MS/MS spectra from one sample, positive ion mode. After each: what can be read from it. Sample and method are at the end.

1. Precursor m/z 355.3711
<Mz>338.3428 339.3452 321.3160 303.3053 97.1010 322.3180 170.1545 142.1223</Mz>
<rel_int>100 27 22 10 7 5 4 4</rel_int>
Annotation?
Best ion formula, uncertain: C22H47N2O+. (p = 0.81). It comes off at 12.8 min.
Peaks: m/z 338.3428 C22H44NO+ (loss of NH3) | m/z 170.1545 C10H20NO+ | m/z 142.1223 C8H16NO+ | m/z 97.1010 C7H13+

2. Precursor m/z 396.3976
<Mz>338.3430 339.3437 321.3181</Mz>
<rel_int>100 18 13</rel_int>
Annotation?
Best ion formula, uncertain: C24H50N3O+. Another ion of the same compound would help confirm this. (p = 0.64). It comes off at 12.8 min.
Peaks: m/z 338.3430 C22H44NO+ (loss of C2H6N2) | m/z 321.3181 C22H41O+ (loss of C2H9N3)

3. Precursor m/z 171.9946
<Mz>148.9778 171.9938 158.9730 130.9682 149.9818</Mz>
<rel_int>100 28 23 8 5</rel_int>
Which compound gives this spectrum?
Reads as inorganic or metal-containing ion. (p = 0.80). It comes off at 14.9 min.

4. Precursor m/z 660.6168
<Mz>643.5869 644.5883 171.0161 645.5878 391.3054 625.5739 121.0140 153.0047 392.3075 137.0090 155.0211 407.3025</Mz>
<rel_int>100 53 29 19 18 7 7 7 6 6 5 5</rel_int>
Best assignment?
Neutral losses: NH3 to 643.5869. Ranked ion formulas (unconfirmed): C39H82NO6+, score 0.80. Under C39H82NO6+: main product ions: 644.5883 C38H78NO6+, 643.5869 C39H79O6+, 625.5739 C39H77O5+, 391.3054 C21H43O6+, 137.0090 C3H5O6+, 121.0140 C3H5O5+. It comes off at 17.1 min.

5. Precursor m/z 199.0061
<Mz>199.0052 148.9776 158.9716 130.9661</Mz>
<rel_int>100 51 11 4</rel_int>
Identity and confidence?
Reads as inorganic or metal-containing ion. (p = 0.80). It comes off at 5.2 min.

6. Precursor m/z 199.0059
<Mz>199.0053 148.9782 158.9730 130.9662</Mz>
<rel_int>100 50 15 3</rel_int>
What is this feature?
Reads as inorganic or metal-containing ion. (p = 0.80). It comes off at 16.9 min.

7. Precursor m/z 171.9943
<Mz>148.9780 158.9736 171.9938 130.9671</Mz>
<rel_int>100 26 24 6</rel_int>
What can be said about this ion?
Reads as inorganic or metal-containing ion. (p = 0.80). It comes off at 10.2 min.

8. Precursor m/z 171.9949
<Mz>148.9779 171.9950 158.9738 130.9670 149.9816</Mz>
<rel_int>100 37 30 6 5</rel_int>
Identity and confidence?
Reads as inorganic or metal-containing ion. (p = 0.80). It comes off at 17.1 min.

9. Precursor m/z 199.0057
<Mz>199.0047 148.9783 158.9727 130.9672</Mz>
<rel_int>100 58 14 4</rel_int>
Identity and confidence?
Reads as inorganic or metal-containing ion. (p = 0.80). It comes off at 11.7 min.

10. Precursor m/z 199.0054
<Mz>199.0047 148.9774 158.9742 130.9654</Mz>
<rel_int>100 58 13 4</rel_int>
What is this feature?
Reads as inorganic or metal-containing ion. (p = 0.80). It comes off at 2.1 min.

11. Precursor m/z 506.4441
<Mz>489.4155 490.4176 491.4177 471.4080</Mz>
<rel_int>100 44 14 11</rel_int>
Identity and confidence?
Neutral losses: NH3 to 489.4155, H2O + NH3 to 471.4080. Ranked ion formulas (unconfirmed): C28H60NO6+, score 0.41. It comes off at 17.2 min.

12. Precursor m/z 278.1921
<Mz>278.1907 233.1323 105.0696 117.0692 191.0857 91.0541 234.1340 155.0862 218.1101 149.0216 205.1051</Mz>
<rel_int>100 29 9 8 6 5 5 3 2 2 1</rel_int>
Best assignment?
Best ion formula, uncertain: C20H24N+. A better scan would help confirm this. (p = 0.66). It comes off at 1.1 min.
Peaks: m/z 278.1907 C20H24N+ (precursor) | m/z 233.1323 C18H17+ (loss of C2H7N) | m/z 191.0857 C15H11+ (loss of C5H13N) | m/z 155.0862 C12H11+ | m/z 117.0692 C9H9+ | m/z 105.0696 C8H9+ | m/z 91.0541 C7H7+

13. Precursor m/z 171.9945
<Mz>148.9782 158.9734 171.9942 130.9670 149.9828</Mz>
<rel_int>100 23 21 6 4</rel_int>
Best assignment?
Reads as inorganic or metal-containing ion. (p = 0.80). It comes off at 9.4 min.

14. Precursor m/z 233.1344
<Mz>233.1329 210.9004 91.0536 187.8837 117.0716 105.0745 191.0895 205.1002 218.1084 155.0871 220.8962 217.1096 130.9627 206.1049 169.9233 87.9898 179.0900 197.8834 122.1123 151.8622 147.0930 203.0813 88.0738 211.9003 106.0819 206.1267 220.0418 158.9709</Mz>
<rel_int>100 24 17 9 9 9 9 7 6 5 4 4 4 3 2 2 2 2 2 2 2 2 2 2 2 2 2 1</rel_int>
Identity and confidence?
The ion is C18H17+. A better scan would help confirm this. It comes off at 0.5 min.

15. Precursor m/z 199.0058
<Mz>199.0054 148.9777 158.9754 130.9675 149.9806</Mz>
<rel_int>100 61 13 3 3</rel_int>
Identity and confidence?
Reads as inorganic or metal-containing ion. (p = 0.80). It comes off at 9.4 min.

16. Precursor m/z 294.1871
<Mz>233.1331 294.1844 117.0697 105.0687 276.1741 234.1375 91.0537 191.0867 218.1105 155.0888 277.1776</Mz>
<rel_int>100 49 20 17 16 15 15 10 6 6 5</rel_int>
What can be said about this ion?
[M+H]+ of C20H23NO, probably Amitriptylinoxide, C[N+](C)([O-])CCC=C1c2ccccc2CCc2ccccc21. Likely class: Dibenzocycloheptenes. (p = 0.81). It comes off at 0.6 min.
Ranked candidates for C20H23NO [M+H]+: Amitriptylinoxide, C[N+](C)([O-])CCC=C1c2ccccc2CCc2ccccc21, p=0.81 | other, p=0.19
Peaks: m/z 294.1844 C20H24NO+ (precursor) | m/z 276.1741 C20H22N+ (loss of H2O) | m/z 233.1331 C18H17+ (loss of C2H7NO) | m/z 191.0867 C15H11+ | m/z 117.0697 C9H9+ | m/z 105.0687 C8H9+ | m/z 91.0537 C7H7+ benzyl/tropylium

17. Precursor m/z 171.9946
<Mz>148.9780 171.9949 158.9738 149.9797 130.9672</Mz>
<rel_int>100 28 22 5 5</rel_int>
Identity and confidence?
Reads as inorganic or metal-containing ion. (p = 0.80). It comes off at 12.5 min.

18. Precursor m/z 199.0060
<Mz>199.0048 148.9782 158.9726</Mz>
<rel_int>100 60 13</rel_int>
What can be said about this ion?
Reads as inorganic or metal-containing ion. (p = 0.80). It comes off at 7.4 min.

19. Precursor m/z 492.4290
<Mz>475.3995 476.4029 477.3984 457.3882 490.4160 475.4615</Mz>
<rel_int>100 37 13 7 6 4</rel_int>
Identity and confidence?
Neutral losses: NH3 to 475.3995. Ranked ion formulas (unconfirmed): C27H58NO6+, score 0.63. Under C27H58NO6+: fragments: 475.3995 C27H55O6+, 457.3882 C27H53O5+. It comes off at 17.6 min.

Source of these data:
MS platform: Maxis II q-TOF
Run type: blank
Title: Various plant parts
